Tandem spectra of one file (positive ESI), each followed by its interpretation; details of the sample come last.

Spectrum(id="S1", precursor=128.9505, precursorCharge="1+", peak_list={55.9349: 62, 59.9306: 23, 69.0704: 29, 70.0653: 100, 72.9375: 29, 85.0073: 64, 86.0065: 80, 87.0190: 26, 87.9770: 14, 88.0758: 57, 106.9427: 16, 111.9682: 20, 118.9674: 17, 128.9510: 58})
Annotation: Likely iron adduct ion: FeC2H3NO2+. This scan alone may not settle the call. (p = 0.95). Retention time: 462 s.

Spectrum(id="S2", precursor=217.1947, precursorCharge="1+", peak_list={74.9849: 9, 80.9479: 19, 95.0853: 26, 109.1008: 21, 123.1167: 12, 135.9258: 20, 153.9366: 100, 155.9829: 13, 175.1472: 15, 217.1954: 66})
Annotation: Neutral losses: C3H6 to 175.1472. Composition C16H25+; not identified further. This scan alone may not settle the call. Retention time: 463 s.

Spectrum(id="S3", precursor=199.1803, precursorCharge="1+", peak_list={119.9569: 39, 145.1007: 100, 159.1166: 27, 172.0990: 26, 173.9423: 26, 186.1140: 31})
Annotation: Composition C11H23N2O+; not identified further. This scan alone may not settle the call. Much of the strong signal is not assigned to this ion. Retention time: 463 s.

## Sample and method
Organism: Rattus
Instrument: Q Exactive
Preparation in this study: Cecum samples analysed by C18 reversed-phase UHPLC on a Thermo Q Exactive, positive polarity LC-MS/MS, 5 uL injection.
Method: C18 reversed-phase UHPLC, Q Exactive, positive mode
Material: cecum
Title: SEED - Rat Cecum
MassIVE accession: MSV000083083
